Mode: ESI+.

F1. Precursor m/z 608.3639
69.071 -> 450 C5H9+
81.071 -> 679 C6H9+
83.086 -> 215 C6H11+
93.070 -> 917 C7H9+
95.086 -> 665 C7H11+
107.086 -> 264 C8H11+
109.102 -> 352 C8H13+
121.101 -> 352 C9H13+
123.117 -> 254 C9H15+
135.117 -> 224 C10H15+
149.133 -> 286 C11H17+
289.253 -> 525 C20H33O+
307.263 -> 1000 C20H35O2+
325.274 -> 519 C20H37O3+
Assignment: Tentative composition C29H54NO12+. Confidence 0.56. Collision energy 27.5.

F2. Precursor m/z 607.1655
69.034 -> 141 C4H5O+
85.029 -> 40 C4H5O2+
97.029 -> 118 C5H5O2+
115.039 -> 78 C5H7O3+
153.018 -> 21
175.060 -> 42 C7H11O5+
287.055 -> 1000 C15H11O6+
433.114 -> 59 C21H21O10+
Assignment: Tentatively CC(=O)OC1C(CO)OC(Oc2c(-c3ccc(O)cc3)oc3cc(OC4OC(C)C(O)C(O)C4O)cc(O)c3c2=O)C1O or a related isomer (C28H30O15, [M+H]+). Class: Flavonoids. Confidence 0.52. Collision energy 27.5.

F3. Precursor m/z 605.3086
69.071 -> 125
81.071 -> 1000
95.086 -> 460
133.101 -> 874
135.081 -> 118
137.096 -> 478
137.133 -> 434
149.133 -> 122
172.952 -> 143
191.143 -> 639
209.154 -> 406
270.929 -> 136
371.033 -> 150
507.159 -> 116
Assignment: By mass alone: 149.133 C11H17+, 137.133 C10H17+, 137.096 C9H13O+, 135.081 C9H11O+, 133.101 C10H13+, 95.086 C7H11+, 81.071 C6H9+. Collision energy 27.5.

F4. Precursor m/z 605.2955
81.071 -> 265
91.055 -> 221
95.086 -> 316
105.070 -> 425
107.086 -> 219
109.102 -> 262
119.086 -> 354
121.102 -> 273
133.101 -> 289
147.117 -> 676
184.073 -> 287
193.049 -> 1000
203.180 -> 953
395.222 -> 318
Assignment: By mass alone: 147.117 C11H15+, 133.101 C10H13+, 121.102 C9H13+, 119.086 C9H11+, 109.102 C8H13+, 107.086 C8H11+, 105.070 C8H9+, 95.086 C7H11+, 91.055 C7H7+, 81.071 C6H9+. Commonly read as 91.055 (benzyl or tropylium), though other structures fit. Collision energy 27.5.

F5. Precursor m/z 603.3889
55.055 -> 388 C4H7+
57.071 -> 172 C4H9+
69.034 -> 149 C4H5O+
69.071 -> 360 C5H9+
81.070 -> 234 C6H9+
83.086 -> 1000 C6H11+
85.029 -> 273 C4H5O2+
95.086 -> 172 C7H11+
97.029 -> 153 C5H5O2+
97.102 -> 166 C7H13+
107.086 -> 250 C8H11+
317.248 -> 177 C21H33O2+
405.315 -> 194 C29H41O+
423.326 -> 584 C29H43O2+
Assignment: Ion C35H55O8+, likely [M+H]+ of C35H54O8; structure open. Class: Steroids and steroid derivatives. Confidence 0.71. Collision energy 27.5.
Possible structures for C35H54O8 [M+H]+ (probability): CCC(C=CC(C)C1CCC2C3C(=O)C=C4CC(OC5OC(CO)C(O)C(O)C5O)CCC4(C)C3C(=O)CC12C)C(C)C (in silico) (0.11); none of these (0.89)

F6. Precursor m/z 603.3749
69.071 -> 172 C5H9+
72.082 -> 1000 C4H10N+
86.097 -> 859 C5H12N+
120.081 -> 709 C8H10N+
139.112 -> 183 C9H15O+
174.128 -> 167 C12H16N+
210.185 -> 436 C13H24NO+
228.196 -> 206 C13H26NO2+
238.180 -> 155 C14H24NO2+
256.191 -> 217 C14H26NO3+
261.159 -> 225
348.192 -> 209 C18H26N3O4+
369.275 -> 160 C20H37N2O4+
585.364 -> 224 C32H49N4O6+
Assignment: Tentative composition C32H51N4O7+. Confidence 0.80. Collision energy 27.5.

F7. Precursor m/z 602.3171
119.086 -> 257 C9H11+
127.039 -> 150 C6H7O3+
137.023 -> 110 C7H5O3+
153.018 -> 223 C7H5O4+
159.117 -> 112 C12H15+
217.050 -> 170 C12H9O4+
245.045 -> 192 C13H9O5+
273.039 -> 913 C14H9O6+
301.034 -> 297 C15H9O7+
301.216 -> 227 C20H29O2+
302.042 -> 471 C15H10O7+•
303.050 -> 1000 C15H11O7+
313.034 -> 463 C16H9O7+
585.067 -> 126
Assignment: Tentative composition C29H48NO12+. Confidence 0.81. Collision energy 27.5.

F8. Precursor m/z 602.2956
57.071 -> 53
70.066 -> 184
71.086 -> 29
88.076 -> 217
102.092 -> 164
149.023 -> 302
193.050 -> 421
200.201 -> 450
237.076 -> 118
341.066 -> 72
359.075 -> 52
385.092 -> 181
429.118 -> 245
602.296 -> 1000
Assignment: Formula candidates: C32H44NO10+ (score 0.88, explains 90%). If C32H44NO10+: peaks explained: 429.118 C22H21O9+, 385.092 C20H17O8+, 341.066 C18H13O7+, 237.076 C12H13O5+, 200.201 C12H26NO+, 193.050 C10H9O4+, 149.023 C8H5O3+, 102.092 C5H12NO+, 88.076 C4H10NO+, 71.086 C5H11+, 70.066 C4H8N+, 57.071 C4H9+. Collision energy 27.5.

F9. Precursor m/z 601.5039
55.055 -> 238 C4H7+
57.071 -> 187 C4H9+
67.055 -> 193 C5H7+
69.071 -> 378 C5H9+
81.071 -> 279 C6H9+
83.086 -> 277 C6H11+
95.086 -> 265 C7H11+
97.102 -> 175 C7H13+
121.101 -> 167 C9H13+
221.153 -> 176 C14H21O2+
237.221 -> 199 C16H29O+
311.258 -> 217 C19H35O3+
329.269 -> 1000 C19H37O4+
583.494 -> 211 C35H67O6+
Assignment: Tentative composition C35H69O7+. Collision energy 27.5.

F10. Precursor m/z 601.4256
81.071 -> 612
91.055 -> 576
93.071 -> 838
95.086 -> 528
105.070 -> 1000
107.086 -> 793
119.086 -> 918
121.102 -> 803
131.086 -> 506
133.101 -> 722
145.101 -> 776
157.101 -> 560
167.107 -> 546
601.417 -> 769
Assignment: Formula candidates: C40H57O4+ (score 0.76, explains 96%). Top candidate: [M+H]+ of C40H56O4. If C40H57O4+: fragment formulas: 167.107 C10H15O2+, 157.101 C12H13+, 145.101 C11H13+, 133.101 C10H13+, 131.086 C10H11+, 121.102 C9H13+, 119.086 C9H11+, 107.086 C8H11+, 105.070 C8H9+, 95.086 C7H11+, 93.071 C7H9+, 91.055 C7H7+, 81.071 C6H9+. Collision energy 27.5.

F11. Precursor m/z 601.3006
81.034 -> 137 C5H5O+
91.055 -> 1000 C7H7+
97.029 -> 146 C5H5O2+
109.029 -> 728 C6H5O2+
119.086 -> 246 C9H11+
125.096 -> 513 C8H13O+
127.039 -> 532 C6H7O3+
133.101 -> 218 C10H13+
161.096 -> 140 C11H13O+
165.091 -> 153 C10H13O2+
189.091 -> 113 C12H13O2+
199.075 -> 160 C13H11O2+
207.102 -> 173 C12H15O3+
225.112 -> 316 C12H17O4+
Assignment: Tentative composition C33H45O10+. Confidence 0.61. Collision energy 27.5.

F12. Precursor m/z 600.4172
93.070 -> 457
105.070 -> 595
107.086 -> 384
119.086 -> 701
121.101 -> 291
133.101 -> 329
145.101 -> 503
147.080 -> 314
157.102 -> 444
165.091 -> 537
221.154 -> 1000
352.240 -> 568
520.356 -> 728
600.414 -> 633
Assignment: Formula candidates: C36H59NO4P+ (score 0.19, explains 100%). By mass alone: 157.102 C12H13+, 145.101 C11H13+, 133.101 C10H13+, 121.101 C9H13+, 119.086 C9H11+, 107.086 C8H11+, 105.070 C8H9+, 93.070 C7H9+. Collision energy 27.5.

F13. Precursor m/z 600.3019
91.055 -> 94 C7H7+
99.081 -> 381 C6H11O+
105.070 -> 164 C8H9+
107.086 -> 278 C8H11+
119.086 -> 117 C9H11+
121.102 -> 136 C9H13+
125.096 -> 1000 C8H13O+
127.039 -> 84 C6H7O3+
133.101 -> 87 C10H13+
147.117 -> 116 C11H15+
193.122 -> 207 C12H17O2+
211.133 -> 245 C12H19O3+
317.211 -> 100 C20H29O3+
335.222 -> 510 C20H31O4+
Assignment: Tentative composition C29H46NO12+. Confidence 0.57. Collision energy 27.5.

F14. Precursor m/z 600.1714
70.066 -> 98 C4H8N+
135.044 -> 107 C8H7O2+
136.062 -> 104
163.039 -> 488 C9H7O3+
177.078 -> 316 C10H11NO2+•
178.086 -> 171 C10H12NO2+
202.086 -> 474 C12H12NO2+
204.066 -> 125 C11H10NO3+
218.081 -> 318 C12H12NO3+
220.097 -> 148 C12H14NO3+
246.076 -> 152 C13H12NO4+
264.087 -> 197 C13H14NO5+
438.140 -> 314 C20H24NO10+
600.171 -> 1000 C29H30NO13+ (precursor)
Assignment: Tentative composition C29H30NO13+. Confidence 0.59. Collision energy 27.5.

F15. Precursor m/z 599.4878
67.055 -> 732 C5H7+
69.071 -> 285 C5H9+
79.055 -> 303 C6H7+
81.071 -> 1000 C6H9+
91.055 -> 287 C7H7+
93.070 -> 322 C7H9+
95.086 -> 796 C7H11+
107.086 -> 253 C8H11+
109.101 -> 355 C8H13+
119.086 -> 242 C9H11+
121.102 -> 228 C9H13+
279.231 -> 391
353.269 -> 357 C21H37O4+
599.491 -> 816 C35H67O7+ (precursor)
Assignment: Tentative composition C35H67O7+. Collision energy 27.5.

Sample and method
Organism listed for the study: Solidago canadensis
Mass spectrometer: Q Exactive
Project: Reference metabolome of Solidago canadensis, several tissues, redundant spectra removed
